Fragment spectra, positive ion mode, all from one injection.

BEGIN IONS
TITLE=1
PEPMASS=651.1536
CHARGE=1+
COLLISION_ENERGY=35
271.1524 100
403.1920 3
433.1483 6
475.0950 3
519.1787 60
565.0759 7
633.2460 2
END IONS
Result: Ion formula C29H31O17+; adduct and structure open. A better scan would help confirm this. Elutes at 67.6 min.

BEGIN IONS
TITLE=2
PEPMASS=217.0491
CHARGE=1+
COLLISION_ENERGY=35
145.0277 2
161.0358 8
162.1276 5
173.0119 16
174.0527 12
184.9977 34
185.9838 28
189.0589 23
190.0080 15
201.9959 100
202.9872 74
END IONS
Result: Ion formula C12H9O4+; adduct and structure open. A better scan would help confirm this. Some main peaks are unassigned, so the spectrum may be mixed. Elutes at 67.6 min.

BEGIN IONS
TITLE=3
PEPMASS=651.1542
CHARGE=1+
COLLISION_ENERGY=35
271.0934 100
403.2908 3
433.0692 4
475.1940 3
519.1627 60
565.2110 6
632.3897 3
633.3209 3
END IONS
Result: Ion formula C29H31O17+; adduct and structure open. A better scan would help confirm this. Some main peaks are unassigned, so the spectrum may be mixed. Elutes at 68.3 min.

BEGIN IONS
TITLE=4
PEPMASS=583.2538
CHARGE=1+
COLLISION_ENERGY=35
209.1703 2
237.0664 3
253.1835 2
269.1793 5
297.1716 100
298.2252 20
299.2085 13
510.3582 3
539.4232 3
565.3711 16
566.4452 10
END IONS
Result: Ranked ion formulas (unconfirmed): C31H37F2N4O3S+ 0.17. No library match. Elutes at 68.5 min.

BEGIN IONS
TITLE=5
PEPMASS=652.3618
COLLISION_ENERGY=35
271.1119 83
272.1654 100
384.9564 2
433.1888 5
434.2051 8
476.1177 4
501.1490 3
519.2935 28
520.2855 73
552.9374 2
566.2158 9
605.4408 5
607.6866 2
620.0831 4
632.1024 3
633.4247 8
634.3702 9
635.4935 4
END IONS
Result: Ranked ion formulas (unconfirmed): C41H50NO6+ 0.29. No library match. Elutes at 68.8 min.

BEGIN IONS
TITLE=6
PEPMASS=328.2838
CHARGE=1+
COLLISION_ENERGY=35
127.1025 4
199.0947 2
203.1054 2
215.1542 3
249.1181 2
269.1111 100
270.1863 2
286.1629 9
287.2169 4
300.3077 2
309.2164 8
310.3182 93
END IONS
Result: Tentative composition C19H38NO3+. A better scan would help confirm this. Some main peaks are unassigned, so the spectrum may be mixed. The spectrum may be mixed. Elutes at 69.0 min.

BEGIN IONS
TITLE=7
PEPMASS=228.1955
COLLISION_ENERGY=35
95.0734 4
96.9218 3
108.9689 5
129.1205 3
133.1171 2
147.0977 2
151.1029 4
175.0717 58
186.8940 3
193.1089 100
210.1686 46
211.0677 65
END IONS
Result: Tentative composition C13H26NO2+. Some main peaks are unassigned, so the spectrum may be mixed. Elutes at 70.1 min.

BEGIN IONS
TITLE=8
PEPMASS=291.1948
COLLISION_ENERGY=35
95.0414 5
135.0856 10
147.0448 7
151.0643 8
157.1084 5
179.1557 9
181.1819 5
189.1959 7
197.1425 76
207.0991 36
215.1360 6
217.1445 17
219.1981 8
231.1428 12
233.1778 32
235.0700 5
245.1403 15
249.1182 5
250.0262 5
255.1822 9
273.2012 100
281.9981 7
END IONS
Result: Ion formula C18H27O3+; adduct and structure open. A better scan would help confirm this. Some main peaks are unassigned, so the spectrum may be mixed. Elutes at 70.2 min.

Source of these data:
Listed for the study as a whole: Petroselinum crispum, blank sample
Mass spectrometer: LTQ-FT (Thermo Fisher Scientific)
Sample metadata: cultivar: Paramount; organism: Petroselinum crispum; treatment: cultivation shelf grown; tissue: shoot
Study: LC-MS analysis of parsley
